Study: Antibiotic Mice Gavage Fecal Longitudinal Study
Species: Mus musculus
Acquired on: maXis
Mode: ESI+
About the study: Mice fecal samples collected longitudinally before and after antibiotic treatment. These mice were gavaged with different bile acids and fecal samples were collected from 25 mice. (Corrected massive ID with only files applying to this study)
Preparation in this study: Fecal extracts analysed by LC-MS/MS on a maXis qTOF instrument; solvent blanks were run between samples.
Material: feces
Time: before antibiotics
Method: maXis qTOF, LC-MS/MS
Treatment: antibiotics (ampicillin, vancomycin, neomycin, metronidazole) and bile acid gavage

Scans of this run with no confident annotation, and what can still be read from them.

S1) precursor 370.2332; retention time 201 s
84.082,7 C5H10N+
110.072,100 C5H8N3+
111.050,10
111.072,8
116.069,6 C5H10NO2+
120.057,6
120.083,6
130.087,12 C6H12NO2+
136.077,9 C8H10NO+
148.083,8
150.094,8
156.076,15 C6H10N3O2+
162.059,7
175.079,9
185.084,6
198.090,7 C13H12NO+
212.092,6 C10H14NO4+
220.144,6 C12H18N3O+
221.103,7
269.105,6
324.226,30 C17H30N3O3+ (loss of CH2O2)
370.235,9 C18H32N3O5+ precursor
What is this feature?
Best ion formula, uncertain: C18H32N3O5+. A better scan would help confirm this.

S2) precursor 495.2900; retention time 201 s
112.113,22 C7H14N+
120.081,52 C8H10N+
129.142,23
130.085,31 C6H12NO2+
147.114,25 C6H15N2O2+
155.114,24
187.144,46 C9H19N2O2+
197.128,45 C10H17N2O2+
199.177,27
211.108,31 C10H15N2O3+
215.137,23 C10H19N2O3+
228.138,30 C15H18NO+
263.093,23 C15H11N4O+
267.121,34
279.136,67
280.135,78 C18H18NO2+
355.199,21 C21H27N2O3+
373.151,21
452.249,33
466.266,100 C27H36N3O4+ (loss of CH3N)
467.267,41
493.286,36
What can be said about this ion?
Ion C28H39N4O4+, likely [M+H]+ of C28H38N4O4; structure open. A better scan would help confirm this.

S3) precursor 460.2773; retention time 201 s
129.101,15 C6H13N2O+
130.087,58 C6H12NO2+
135.117,100 C10H15+
136.078,21
147.112,14 C6H15N2O2+
175.108,36 C7H15N2O3+
177.126,18
185.086,24
185.127,15 C9H17N2O2+
187.142,48 C9H19N2O2+
195.136,44
203.101,34 C8H15N2O4+
213.150,17 C12H21O3+
215.138,22 C10H19N2O3+
231.165,14
244.126,38
248.161,36 C10H22N3O4+
249.171,14 C12H25O5+
286.178,23
357.212,30
432.285,14 C24H38N3O4+ (loss of CO)
458.268,23
Annotation?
Best ion formula, uncertain: C25H38N3O5+. Another ion of the same compound would help confirm this.

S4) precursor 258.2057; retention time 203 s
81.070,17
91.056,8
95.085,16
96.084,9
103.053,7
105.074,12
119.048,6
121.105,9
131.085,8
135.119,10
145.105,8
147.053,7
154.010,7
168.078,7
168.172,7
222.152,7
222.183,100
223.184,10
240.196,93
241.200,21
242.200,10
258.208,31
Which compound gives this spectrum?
Best ion formula, uncertain: C14H28NO3+.

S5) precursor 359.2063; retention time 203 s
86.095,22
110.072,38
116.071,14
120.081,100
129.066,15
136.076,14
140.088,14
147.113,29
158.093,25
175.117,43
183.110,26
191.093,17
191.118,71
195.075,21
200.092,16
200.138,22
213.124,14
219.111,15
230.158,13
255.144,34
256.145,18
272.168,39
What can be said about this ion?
Small ions: 120.081 C8H10N+, 116.071 C5H10NO2+, 86.095 C5H12N+. Commonly read as 120.081 (phenylalanine immonium), 86.095 (leucine or isoleucine immonium), though other structures fit. No confident formula. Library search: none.

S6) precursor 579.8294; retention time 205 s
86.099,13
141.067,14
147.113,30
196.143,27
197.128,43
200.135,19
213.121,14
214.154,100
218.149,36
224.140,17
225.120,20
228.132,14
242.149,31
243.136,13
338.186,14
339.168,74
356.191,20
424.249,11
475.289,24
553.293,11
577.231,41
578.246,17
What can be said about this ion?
No confident formula. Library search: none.

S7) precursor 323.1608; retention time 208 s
91.055,8 C7H7+
103.055,8 C8H7+
105.071,10 C8H9+
106.066,9 C7H8N+
110.071,25
120.088,10
123.048,6
123.067,7
123.092,7 C7H11N2+
124.073,26
130.063,8
132.077,8
134.101,8
136.076,100 C8H10NO+
137.082,15
164.072,45 C9H10NO2+
165.072,12
166.083,11
171.056,6 C10H7N2O+
174.065,9
178.138,7
181.042,9
Identity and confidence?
Best ion formula, uncertain: C16H23N2O5+. A better scan would help confirm this.

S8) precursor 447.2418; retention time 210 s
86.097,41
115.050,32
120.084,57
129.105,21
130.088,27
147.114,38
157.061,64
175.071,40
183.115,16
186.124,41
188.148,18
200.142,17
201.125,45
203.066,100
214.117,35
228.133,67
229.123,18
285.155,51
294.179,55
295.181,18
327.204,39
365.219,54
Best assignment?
Small ions: 86.097 C5H12N+. Commonly read as 86.097 (leucine or isoleucine immonium), though other structures fit. No confident formula. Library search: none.

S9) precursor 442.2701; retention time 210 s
107.050,15 C7H7O+
112.115,4
120.081,3
136.075,3
142.122,2
149.059,5 C9H9O2+
173.130,3
187.143,11 C9H19N2O2+
205.132,22 C12H17N2O+
206.117,100 C12H16NO2+
207.121,14
215.139,2
220.131,6 C8H18N3O4+
223.146,4
276.204,5
277.192,11 C16H25N2O2+
278.191,3
294.217,6 C16H28N3O2+
425.243,5 C25H33N2O4+ (loss of NH3)
442.264,8
Identity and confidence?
Ion C25H36N3O4+, likely [M+H]+ of C25H35N3O4; structure open. Class: Phenols.
Possible structures for C25H35N3O4 [M+H]+ (probability): NCCCCN(CCCNC(=O)CCc1ccc(O)cc1)C(=O)CCc1ccc(O)cc1 (in silico): 0.11; O=C(CCc1ccc(O)cc1)NCCCCNCCCNC(=O)CCc1ccc(O)cc1 (in silico): 0.05; something else: 0.84

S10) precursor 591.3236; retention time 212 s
116.072,16 C5H10NO2+
173.130,15
201.123,19 C9H17N2O3+
204.086,42 C8H14NO5+
222.103,10 C14H12N3+
229.155,35 C11H21N2O3+
230.148,8 C10H20N3O3+
251.138,43 C13H19N2O3+
279.133,49 C14H19N2O4+
281.148,57 C14H21N2O4+
299.159,100 C14H23N2O5+
300.164,13
309.143,44
310.144,10
317.170,54 C14H25N2O6+
318.174,11
327.154,67
328.155,15
345.164,40
392.219,21
422.229,11
440.241,10 C21H34N3O7+
What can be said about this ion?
Ion C26H47N4O11+, likely [M+H]+ of C26H46N4O11; structure open.

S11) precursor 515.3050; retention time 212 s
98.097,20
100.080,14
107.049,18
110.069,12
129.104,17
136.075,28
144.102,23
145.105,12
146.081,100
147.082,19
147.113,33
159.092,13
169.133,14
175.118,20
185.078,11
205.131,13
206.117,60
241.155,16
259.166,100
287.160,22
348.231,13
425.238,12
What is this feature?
Small ions: 129.104 C6H13N2O+, 98.097 C6H12N+. No confident formula. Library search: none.

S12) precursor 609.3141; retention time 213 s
86.098,8 C5H12N+
116.071,14 C5H10NO2+
120.082,25
187.144,7 C9H19N2O2+
206.103,8 C8H16NO5+
211.143,13 C11H19N2O2+
221.132,9 C17H17+
239.136,11 C7H19N4O5+
249.125,25
263.139,53 C14H19N2O3+
264.143,11
265.155,100 C14H21N2O3+
266.162,19
283.133,6 C18H19O3+
283.166,57
284.169,7
293.151,63
295.159,10 C10H23N4O6+
301.177,16
311.164,21 C20H23O3+
440.221,13 C17H34N3O10+
458.231,7
What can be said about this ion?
Best ion formula, uncertain: C29H45N4O10+.

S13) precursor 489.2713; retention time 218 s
86.102,10
95.052,8
116.072,33 C5H10NO2+
118.068,9
120.082,42 C8H10N+
129.106,11
143.121,10
165.054,8 C9H9O3+
169.134,9 C9H17N2O+
171.148,29 C9H19N2O+
174.099,8
199.146,100 C10H19N2O2+
210.126,8 C15H16N+
213.138,14 C14H17N2+
214.152,9
224.088,9 C6H14N3O6+
227.138,32 C11H19N2O3+
231.136,38
263.105,8
263.137,15
279.111,10 C12H15N4O4+
331.118,11 C18H19O6+
Best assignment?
Ion C25H37N4O6+, likely [M+H]+ of C25H36N4O6; structure open. A better scan would help confirm this.

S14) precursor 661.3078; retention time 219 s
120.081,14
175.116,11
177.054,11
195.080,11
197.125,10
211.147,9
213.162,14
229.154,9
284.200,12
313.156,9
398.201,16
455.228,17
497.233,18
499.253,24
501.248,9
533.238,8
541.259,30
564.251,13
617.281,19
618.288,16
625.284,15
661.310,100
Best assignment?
Small ions: 120.081 C8H10N+. Commonly read as 120.081 (phenylalanine immonium), though other structures fit. No confident formula. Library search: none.

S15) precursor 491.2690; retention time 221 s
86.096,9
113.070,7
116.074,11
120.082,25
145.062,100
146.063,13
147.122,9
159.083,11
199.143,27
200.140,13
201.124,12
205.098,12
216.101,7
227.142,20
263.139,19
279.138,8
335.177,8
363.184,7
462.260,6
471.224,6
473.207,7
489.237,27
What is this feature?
Small ions: 86.096 C5H12N+. No confident formula. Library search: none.

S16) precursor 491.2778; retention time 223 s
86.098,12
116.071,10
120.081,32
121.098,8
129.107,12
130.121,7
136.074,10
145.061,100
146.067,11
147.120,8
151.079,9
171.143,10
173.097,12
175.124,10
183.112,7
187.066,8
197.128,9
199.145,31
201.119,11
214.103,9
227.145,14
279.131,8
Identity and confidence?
Small ions: 120.081 C8H10N+, 116.071 C5H10NO2+. Commonly read as 120.081 (phenylalanine immonium), though other structures fit. No confident formula. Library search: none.

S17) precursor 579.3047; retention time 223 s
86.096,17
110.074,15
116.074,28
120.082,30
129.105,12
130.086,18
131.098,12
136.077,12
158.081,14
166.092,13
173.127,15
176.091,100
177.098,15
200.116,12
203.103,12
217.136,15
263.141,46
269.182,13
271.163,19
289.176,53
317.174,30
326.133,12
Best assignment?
Small ions: 86.096 C5H12N+. Commonly read as 86.096 (leucine or isoleucine immonium), though other structures fit. No confident formula. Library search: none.

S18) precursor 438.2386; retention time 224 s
91.055,3
110.066,3
119.049,8 C8H7O+
120.082,11
136.077,7 C8H10NO+
147.045,100 C9H7O2+ coumaroyl acylium
148.045,7
175.118,3
201.051,3
203.117,9 C12H15N2O+
204.055,3
204.103,72 C12H14NO2+
205.103,8 C16H13+
206.111,3
215.140,3
218.116,7 C13H16NO2+
221.125,6
253.084,5
256.066,4
275.178,10
292.205,12
295.095,3
Identity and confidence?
Likely Dicoumaroyl Spermidine, O=C(C=Cc1ccc(O)cc1)NCCCCNCCCNC(=O)C=Cc1ccc(O)cc1 (C25H31N3O4, [M+H]+).
Possible structures for C25H31N3O4 [M+H]+ (probability): Dicoumaroyl Spermidine, O=C(C=Cc1ccc(O)cc1)NCCCCNCCCNC(=O)C=Cc1ccc(O)cc1: 0.74; O=C1CC(c2ccc(O)cc2)NCCCN(C(=O)C=Cc2ccc(O)cc2)CCCCN1: 0.07; something else: 0.19

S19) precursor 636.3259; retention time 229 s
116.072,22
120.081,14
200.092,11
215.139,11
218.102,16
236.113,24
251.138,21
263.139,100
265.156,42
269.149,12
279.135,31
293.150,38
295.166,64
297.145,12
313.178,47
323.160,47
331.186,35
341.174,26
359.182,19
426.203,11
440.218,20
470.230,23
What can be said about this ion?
Small ions: 120.081 C8H10N+, 116.072 C5H10NO2+. Ranked ion formulas (unconfirmed): C33H51NO9P+, score 0.13. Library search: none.

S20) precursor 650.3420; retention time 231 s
100.077,13 C5H10NO+
116.072,10 C5H10NO2+
120.083,11
195.149,9 C11H19N2O+
197.128,7 C10H17N2O2+
203.104,7 C8H15N2O4+
213.158,15
229.119,16 C10H17N2O4+
239.103,7 C11H15N2O4+
241.157,10
247.128,100 C10H19N2O5+
248.132,13
250.126,6
263.139,35 C14H19N2O3+
274.140,26 C11H20N3O5+
316.193,11
342.202,16
360.214,48
364.215,7
370.197,10 C17H28N3O6+
388.214,20
535.277,20 C26H39N4O8+
What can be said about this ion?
Best ion formula, uncertain: C31H48N5O10+. A better scan would help confirm this.

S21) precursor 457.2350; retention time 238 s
84.086,3
98.062,3
107.050,31 C7H7O+
120.082,3
126.093,10
127.078,3
132.081,3
136.038,6 C7H6NO2+
143.118,10 C7H15N2O+
144.101,26 C7H14NO2+
147.114,3
149.058,6 C9H9O2+
175.115,4
178.092,4
206.118,100 C12H16NO2+
207.116,11 C16H15+
232.106,3
283.122,3
292.155,11 C16H22NO4+
293.163,3
309.178,18 C16H25N2O4+
457.239,3
Identity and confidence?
Best ion formula, uncertain: C25H33N2O6+.
Possible structures for C25H32N2O6 [M+H]+ (probability): O=C(O)CCCN(CCCNC(=O)CCc1ccc(O)cc1)C(=O)CCc1ccc(O)cc1 (in silico): 0.12; something else: 0.88

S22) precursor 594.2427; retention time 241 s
120.080,21 C8H10N+
126.024,37
133.105,15 C7H17S+
188.089,14
197.128,18
199.148,13 C15H19+
201.127,13 C14H17O+
208.066,57
225.160,14
227.143,37 C16H19O+
253.160,22
263.142,17 C19H19O+
317.224,31 C24H29+
335.237,100
336.241,30
353.246,31 C24H33O2+
378.170,16
460.258,50
461.253,24 C23H41O7S+
462.261,15
478.266,81
479.264,15
Annotation?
Ion C26H44NO10S2+, likely [M+H]+ of C26H43NO10S2; structure open. Class: Steroids and steroid derivatives.
